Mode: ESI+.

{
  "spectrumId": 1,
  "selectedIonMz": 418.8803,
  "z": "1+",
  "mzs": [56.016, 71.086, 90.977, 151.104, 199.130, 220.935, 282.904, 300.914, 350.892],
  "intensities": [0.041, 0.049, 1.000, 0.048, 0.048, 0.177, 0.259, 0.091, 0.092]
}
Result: Reads as inorganic or metal-containing ion. Retention 0.2 min.

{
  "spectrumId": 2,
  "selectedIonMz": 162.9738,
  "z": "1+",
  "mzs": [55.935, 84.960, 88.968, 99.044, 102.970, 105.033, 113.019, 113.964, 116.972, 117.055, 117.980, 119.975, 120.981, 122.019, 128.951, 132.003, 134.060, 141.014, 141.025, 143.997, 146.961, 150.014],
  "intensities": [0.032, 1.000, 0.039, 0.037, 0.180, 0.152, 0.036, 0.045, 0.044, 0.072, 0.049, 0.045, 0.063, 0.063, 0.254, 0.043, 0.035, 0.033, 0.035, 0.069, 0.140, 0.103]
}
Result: Reads as inorganic or metal-containing ion. Retention 0.3 min.

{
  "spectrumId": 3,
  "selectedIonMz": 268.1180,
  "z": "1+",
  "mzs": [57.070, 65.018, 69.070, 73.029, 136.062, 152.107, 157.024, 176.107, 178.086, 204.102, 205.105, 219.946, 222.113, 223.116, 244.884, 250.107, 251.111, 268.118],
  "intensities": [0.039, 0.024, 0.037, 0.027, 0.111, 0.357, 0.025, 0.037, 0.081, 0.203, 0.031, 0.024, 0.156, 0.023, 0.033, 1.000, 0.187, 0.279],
  "annotation": ["", "", "", "", "", "C9H14NO+", "", "", "C10H12NO2+ (C3H6O3 lost)", "C12H14NO2+ (CH2O2 + H2O lost)", "", "", "C12H16NO3+ (CH2O2 lost)", "", "", "C13H16NO4+ (H2O lost)", "", "C13H18NO5+ precursor"]
}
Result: Ion C13H18NO5+, likely [M+H]+ of C13H17NO5; structure open. Retention 0.8 min.

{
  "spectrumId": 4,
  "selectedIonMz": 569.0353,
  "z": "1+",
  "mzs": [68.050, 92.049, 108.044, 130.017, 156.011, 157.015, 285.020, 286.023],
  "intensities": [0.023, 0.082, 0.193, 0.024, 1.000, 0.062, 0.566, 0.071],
  "annotation": ["", "C6H6N+", "C6H6NO+", "", "", "", "", ""]
}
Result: The ion is C20H19Cl2N8O4S2+. A better scan would help confirm this. Retention 2.4 min.

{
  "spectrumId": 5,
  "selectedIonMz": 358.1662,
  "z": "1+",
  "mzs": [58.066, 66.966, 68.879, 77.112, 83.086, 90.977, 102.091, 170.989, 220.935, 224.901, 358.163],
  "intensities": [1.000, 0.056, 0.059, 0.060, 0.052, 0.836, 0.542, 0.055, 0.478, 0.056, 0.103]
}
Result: No annotation. Retention 2.8 min.

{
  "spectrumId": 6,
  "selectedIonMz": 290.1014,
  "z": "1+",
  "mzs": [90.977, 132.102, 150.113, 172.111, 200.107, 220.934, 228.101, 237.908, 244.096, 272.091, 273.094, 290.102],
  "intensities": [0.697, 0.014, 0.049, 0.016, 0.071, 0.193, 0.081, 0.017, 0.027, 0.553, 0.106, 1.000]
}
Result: Losses from the precursor: H2O to 272.091. Retention 3.6 min.

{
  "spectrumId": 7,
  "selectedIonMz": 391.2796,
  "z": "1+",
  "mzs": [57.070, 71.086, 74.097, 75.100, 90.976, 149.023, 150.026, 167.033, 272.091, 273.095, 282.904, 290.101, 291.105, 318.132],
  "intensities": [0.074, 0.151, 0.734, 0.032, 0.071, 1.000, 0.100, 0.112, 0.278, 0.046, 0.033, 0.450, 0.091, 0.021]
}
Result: No annotation. Retention 3.6 min.

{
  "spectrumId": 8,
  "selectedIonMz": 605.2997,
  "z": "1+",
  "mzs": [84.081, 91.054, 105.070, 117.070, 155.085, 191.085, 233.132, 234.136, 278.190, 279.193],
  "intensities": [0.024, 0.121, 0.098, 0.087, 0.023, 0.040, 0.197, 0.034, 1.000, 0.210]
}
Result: Not annotated. Retention 3.7 min.

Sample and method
Source: Mus musculus
Acquired on: Q Exactive
Sample: material: feces; run type: standard; method: C18 UHPLC, Q Exactive, positive mode; strain: C57BL/6N
Study: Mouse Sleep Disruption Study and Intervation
